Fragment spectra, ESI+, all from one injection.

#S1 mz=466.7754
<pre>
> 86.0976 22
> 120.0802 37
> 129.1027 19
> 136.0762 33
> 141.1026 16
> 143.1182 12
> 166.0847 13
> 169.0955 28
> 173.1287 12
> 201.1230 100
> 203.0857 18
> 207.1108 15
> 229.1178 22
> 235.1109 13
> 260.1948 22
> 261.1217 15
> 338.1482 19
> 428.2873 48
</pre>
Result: Fragments with one fitting formula: 143.1182 C7H15N2O+, 141.1026 C7H13N2O+, 120.0802 C8H10N+. Possible markers: 120.0802 (phenylalanine immonium). tR 3.9 min.

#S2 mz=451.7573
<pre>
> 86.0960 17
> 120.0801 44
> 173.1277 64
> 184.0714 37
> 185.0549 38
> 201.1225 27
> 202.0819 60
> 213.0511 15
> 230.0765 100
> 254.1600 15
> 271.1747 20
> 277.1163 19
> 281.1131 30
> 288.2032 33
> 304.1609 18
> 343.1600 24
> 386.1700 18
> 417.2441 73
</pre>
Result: Fragments with one fitting formula: 120.0801 C8H10N+, 86.0960 C5H12N+. Possible markers: 120.0801 (phenylalanine immonium). tR 3.9 min.

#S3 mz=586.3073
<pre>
> 86.0954 7 [C5H12N+]
> 102.0541 4 [C4H8NO2+]
> 120.0807 12 [C8H10N+]
> 129.1023 6 [C6H13N2O+]
> 136.0764 6
> 143.1186 4 [C7H15N2O+]
> 159.0944 8
> 197.1263 5
> 199.0728 7
> 201.1228 9 [C9H17N2O3+]
> 215.1365 6
> 217.0789 11
> 227.0659 7 [C9H11N2O5+]
> 229.1540 6 [C11H21N2O3+]
> 243.1692 100 [C12H23N2O3+]
> 244.1740 13
> 245.0767 26 [C9H13N2O6+]
> 298.1408 5
</pre>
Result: Ion formula probably C26H44N5O10+. tR 3.9 min.

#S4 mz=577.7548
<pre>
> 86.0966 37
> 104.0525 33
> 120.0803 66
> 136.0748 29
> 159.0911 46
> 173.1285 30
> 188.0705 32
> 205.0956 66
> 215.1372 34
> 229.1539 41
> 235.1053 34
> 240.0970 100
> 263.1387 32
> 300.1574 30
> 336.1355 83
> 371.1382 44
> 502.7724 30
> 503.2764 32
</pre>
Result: Fragments with one fitting formula: 173.1285 C8H17N2O2+, 159.0911 C10H11N2+, 120.0803 C8H10N+, 86.0966 C5H12N+. Possible markers: 159.0911 (tryptophan immonium), 120.0803 (phenylalanine immonium), 86.0966 (leucine or isoleucine immonium). tR 3.9 min.

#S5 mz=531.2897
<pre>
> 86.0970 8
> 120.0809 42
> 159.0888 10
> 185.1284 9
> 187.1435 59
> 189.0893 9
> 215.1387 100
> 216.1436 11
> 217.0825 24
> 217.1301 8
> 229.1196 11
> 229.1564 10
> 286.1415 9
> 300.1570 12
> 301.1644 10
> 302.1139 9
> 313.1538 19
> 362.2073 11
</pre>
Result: Fragments with one fitting formula: 120.0809 C8H10N+. Possible markers: 120.0809 (phenylalanine immonium). tR 3.9 min.

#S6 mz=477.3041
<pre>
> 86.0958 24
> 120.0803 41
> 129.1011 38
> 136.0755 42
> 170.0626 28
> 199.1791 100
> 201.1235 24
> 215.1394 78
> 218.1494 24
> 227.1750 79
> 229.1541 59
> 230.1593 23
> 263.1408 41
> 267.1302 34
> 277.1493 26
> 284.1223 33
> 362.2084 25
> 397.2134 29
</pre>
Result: Fragments with one fitting formula: 136.0755 C8H10NO+, 120.0803 C8H10N+, 86.0958 C5H12N+. Possible markers: 136.0755 (tyrosine immonium), 120.0803 (phenylalanine immonium), 86.0958 (leucine or isoleucine immonium). tR 3.9 min.

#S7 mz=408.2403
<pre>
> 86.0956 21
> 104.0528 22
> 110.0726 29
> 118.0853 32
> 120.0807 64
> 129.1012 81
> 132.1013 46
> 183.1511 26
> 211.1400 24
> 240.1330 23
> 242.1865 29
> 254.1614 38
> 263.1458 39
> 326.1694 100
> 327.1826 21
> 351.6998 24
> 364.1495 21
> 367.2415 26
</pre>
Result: Fragments with one fitting formula: 120.0807 C8H10N+, 118.0853 C5H12NO2+, 86.0956 C5H12N+. Possible markers: 120.0807 (phenylalanine immonium), 86.0956 (leucine or isoleucine immonium). tR 3.9 min.

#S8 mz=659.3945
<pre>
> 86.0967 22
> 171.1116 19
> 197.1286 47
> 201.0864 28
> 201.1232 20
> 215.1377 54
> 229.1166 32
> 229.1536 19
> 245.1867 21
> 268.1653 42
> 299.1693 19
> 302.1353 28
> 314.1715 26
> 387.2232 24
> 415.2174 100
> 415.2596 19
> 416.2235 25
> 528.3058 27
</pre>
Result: Fragments with one fitting formula: 86.0967 C5H12N+. Possible markers: 86.0967 (leucine or isoleucine immonium). tR 3.9 min.

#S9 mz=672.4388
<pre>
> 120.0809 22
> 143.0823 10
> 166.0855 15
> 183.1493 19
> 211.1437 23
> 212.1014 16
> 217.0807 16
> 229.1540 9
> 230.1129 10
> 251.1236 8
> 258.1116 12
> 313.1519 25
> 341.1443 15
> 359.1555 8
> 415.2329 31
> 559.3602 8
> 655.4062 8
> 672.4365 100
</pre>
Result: Fragments with one fitting formula: 120.0809 C8H10N+. Possible markers: 120.0809 (phenylalanine immonium). tR 3.9 min.

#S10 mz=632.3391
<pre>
> 120.0829 15
> 136.0764 16 [C8H10NO+]
> 159.0915 39 [C10H11N2+]
> 185.1629 26
> 187.0876 15
> 200.1427 12 [C14H18N+]
> 201.1219 30
> 213.1589 25 [C11H21N2O2+]
> 227.1522 12
> 229.1551 15 [C11H21N2O3+]
> 247.1075 13 [C13H15N2O3+]
> 255.1482 27 [C16H19N2O+]
> 272.1759 100 [C16H22N3O+]
> 273.1735 16
> 300.1625 29 [C7H22N7O6+]
> 315.1665 18 [C13H23N4O5+]
> 342.2021 18
> 632.3453 14 [precursor]
</pre>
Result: Ion C30H46N7O8+, likely [M+H]+ of C30H45N7O8; structure open. tR 3.9 min.

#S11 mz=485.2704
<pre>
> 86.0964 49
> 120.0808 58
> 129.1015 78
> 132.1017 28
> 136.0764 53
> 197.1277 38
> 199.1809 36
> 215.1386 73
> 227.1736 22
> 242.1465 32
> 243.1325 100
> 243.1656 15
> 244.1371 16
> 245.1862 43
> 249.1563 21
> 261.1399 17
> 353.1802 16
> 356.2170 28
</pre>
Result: Fragments with one fitting formula: 132.1017 C6H14NO2+, 120.0808 C8H10N+, 86.0964 C5H12N+. Possible markers: 120.0808 (phenylalanine immonium), 86.0964 (leucine or isoleucine immonium). tR 3.9 min.

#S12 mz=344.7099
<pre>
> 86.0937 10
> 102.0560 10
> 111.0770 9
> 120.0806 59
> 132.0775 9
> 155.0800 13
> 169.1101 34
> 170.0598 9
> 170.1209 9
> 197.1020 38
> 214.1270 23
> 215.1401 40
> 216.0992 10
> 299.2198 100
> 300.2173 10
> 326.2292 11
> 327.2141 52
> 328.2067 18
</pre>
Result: Fragments with one fitting formula: 120.0806 C8H10N+. Possible markers: 120.0806 (phenylalanine immonium). tR 3.9 min.

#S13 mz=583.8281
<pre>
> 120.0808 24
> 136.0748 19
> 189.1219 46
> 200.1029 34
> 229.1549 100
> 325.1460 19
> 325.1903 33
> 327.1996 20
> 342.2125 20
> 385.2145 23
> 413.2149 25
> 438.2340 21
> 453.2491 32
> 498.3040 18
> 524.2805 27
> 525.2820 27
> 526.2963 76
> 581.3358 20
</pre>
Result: Fragments with one fitting formula: 120.0808 C8H10N+. Possible markers: 120.0808 (phenylalanine immonium). tR 4.0 min.

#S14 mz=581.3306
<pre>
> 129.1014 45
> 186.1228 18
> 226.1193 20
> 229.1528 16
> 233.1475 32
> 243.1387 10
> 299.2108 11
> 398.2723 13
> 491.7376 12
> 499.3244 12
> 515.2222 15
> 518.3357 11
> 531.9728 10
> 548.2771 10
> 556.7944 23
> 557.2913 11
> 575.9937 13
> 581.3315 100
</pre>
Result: Not annotated. tR 4.0 min.

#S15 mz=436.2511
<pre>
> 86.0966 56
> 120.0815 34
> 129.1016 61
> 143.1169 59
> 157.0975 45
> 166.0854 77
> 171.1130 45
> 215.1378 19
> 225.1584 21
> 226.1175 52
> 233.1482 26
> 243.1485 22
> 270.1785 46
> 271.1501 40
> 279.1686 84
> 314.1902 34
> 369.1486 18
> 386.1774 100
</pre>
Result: Fragments with one fitting formula: 86.0966 C5H12N+. Possible markers: 86.0966 (leucine or isoleucine immonium). tR 4.0 min.

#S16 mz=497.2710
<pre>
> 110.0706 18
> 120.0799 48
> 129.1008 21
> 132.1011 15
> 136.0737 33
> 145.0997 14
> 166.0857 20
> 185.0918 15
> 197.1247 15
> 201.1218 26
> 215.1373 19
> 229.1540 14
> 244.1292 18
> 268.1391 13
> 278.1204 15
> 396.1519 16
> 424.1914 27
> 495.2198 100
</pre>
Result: Fragments with one fitting formula: 120.0799 C8H10N+, 110.0706 C5H8N3+. Possible markers: 120.0799 (phenylalanine immonium), 110.0706 (histidine immonium). tR 4.1 min.

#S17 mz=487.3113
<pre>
> 86.0966 57 [C5H12N+]
> 102.0570 17
> 120.0798 33 [C8H10N+]
> 129.1052 16
> 136.0753 18 [C8H10NO+]
> 157.1334 14 [C8H17N2O+]
> 159.0937 17
> 172.1103 17
> 197.1301 52
> 198.1236 14 [C9H16N3O2+]
> 199.1807 23 [C11H23N2O+]
> 215.1376 100 [C10H19N2O3+]
> 216.1380 23
> 229.1586 29 [C16H21O+]
> 243.1343 71 [C11H19N2O4+]
> 244.1347 14
> 245.1848 35 [C12H25N2O3+]
> 263.1393 20 [C14H19N2O3+]
</pre>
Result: Ion C23H43N4O7+, likely [M+H]+ of C23H42N4O7; structure open. tR 4.1 min.

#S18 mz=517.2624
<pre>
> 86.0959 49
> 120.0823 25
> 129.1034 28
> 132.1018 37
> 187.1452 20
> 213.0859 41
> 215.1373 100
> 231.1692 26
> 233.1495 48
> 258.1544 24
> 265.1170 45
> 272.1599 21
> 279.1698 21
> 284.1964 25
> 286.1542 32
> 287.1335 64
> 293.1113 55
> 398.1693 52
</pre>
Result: Fragments with one fitting formula: 132.1018 C6H14NO2+, 86.0959 C5H12N+. Possible markers: 86.0959 (leucine or isoleucine immonium). tR 4.1 min.

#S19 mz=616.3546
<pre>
> 86.0960 19 [C5H12N+]
> 129.1022 29 [C6H13N2O+]
> 132.1004 11
> 159.0941 18
> 183.1472 9
> 198.1305 9
> 201.1249 11 [C12H15N3+•]
> 202.0821 15 [C7H12N3O4+]
> 215.1379 100 [C10H19N2O3+]
> 216.1424 16
> 225.1237 23 [C11H17N2O3+]
> 229.1522 14
> 243.1325 97 [C11H19N2O4+]
> 243.1658 13
> 244.1330 13
> 287.1707 10 [C12H23N4O4+]
> 315.1664 11 [C13H23N4O5+]
> 356.2210 16
</pre>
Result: Ion C28H50N5O10+, likely [M+H]+ of C28H49N5O10; structure open. tR 4.1 min.

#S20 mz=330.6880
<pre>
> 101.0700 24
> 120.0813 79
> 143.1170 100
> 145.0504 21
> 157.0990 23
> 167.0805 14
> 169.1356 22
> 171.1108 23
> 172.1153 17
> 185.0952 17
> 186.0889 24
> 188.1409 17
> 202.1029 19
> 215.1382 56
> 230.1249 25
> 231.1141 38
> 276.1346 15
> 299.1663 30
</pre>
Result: Unknown. tR 4.1 min.

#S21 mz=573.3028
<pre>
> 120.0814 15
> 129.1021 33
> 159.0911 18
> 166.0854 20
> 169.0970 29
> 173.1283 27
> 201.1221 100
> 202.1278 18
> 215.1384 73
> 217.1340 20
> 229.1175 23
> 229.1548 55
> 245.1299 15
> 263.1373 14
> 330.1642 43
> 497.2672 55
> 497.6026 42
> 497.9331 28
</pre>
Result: Fragments with one fitting formula: 173.1283 C8H17N2O2+, 169.0970 C8H13N2O2+, 159.0911 C10H11N2+, 129.1021 C6H13N2O+. Possible markers: 159.0911 (tryptophan immonium). tR 4.2 min.

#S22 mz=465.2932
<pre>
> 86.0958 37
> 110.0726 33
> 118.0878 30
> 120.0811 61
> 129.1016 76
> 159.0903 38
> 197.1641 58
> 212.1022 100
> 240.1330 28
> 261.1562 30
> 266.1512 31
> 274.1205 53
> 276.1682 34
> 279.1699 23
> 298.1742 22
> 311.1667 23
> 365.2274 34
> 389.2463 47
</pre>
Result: Fragments with one fitting formula: 120.0811 C8H10N+, 86.0958 C5H12N+. Possible markers: 120.0811 (phenylalanine immonium), 86.0958 (leucine or isoleucine immonium). tR 4.2 min.

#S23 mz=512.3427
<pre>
> 86.0975 22
> 110.0716 36 [C5H8N3+]
> 120.0814 69 [C8H10N+]
> 127.0856 44 [C6H11N2O+]
> 129.1008 47
> 130.0645 19 [C9H8N+]
> 136.0738 35 [C6H8N4+•]
> 143.1201 23
> 144.0725 17
> 155.0813 100 [C7H11N2O2+]
> 171.1115 18
> 183.1473 31
> 199.1776 19
> 211.1478 24 [C16H19+]
> 215.1419 27 [C15H19O+]
> 229.1479 22
> 240.1695 26 [C12H22N3O2+]
> 268.1652 45 [C13H22N3O3+]
</pre>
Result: Ion C25H46N5O6+, likely [M+H]+ of C25H45N5O6; structure open. This scan alone may not settle the call. tR 4.2 min.

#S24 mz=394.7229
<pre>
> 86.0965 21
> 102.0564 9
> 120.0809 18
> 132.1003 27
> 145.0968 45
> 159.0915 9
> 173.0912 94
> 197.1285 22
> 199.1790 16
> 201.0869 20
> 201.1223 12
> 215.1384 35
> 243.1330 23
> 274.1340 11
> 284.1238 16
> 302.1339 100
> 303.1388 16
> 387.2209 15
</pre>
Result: Fragments with one fitting formula: 173.0912 C7H13N2O3+, 159.0915 C10H11N2+, 145.0968 C6H13N2O2+, 120.0809 C8H10N+, 86.0965 C5H12N+. Possible markers: 120.0809 (phenylalanine immonium), 86.0965 (leucine or isoleucine immonium). tR 4.2 min.

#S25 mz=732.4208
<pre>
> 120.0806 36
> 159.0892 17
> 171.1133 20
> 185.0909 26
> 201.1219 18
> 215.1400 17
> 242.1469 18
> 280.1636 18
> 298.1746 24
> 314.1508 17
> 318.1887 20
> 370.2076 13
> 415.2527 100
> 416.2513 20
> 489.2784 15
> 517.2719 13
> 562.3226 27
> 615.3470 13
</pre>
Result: Fragments with one fitting formula: 120.0806 C8H10N+. Possible markers: 120.0806 (phenylalanine immonium). tR 4.2 min.

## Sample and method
Organism or sample type: Homo sapiens
MS platform: maXis
Preparation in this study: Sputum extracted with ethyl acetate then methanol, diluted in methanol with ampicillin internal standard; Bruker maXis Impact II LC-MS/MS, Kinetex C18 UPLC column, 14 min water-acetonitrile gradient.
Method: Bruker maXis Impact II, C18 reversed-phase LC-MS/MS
Material: sputum
Clinical group: cystic fibrosis
Extract: ethyl acetate and methanol
Dataset: Longitudinal CF Sputum Samples
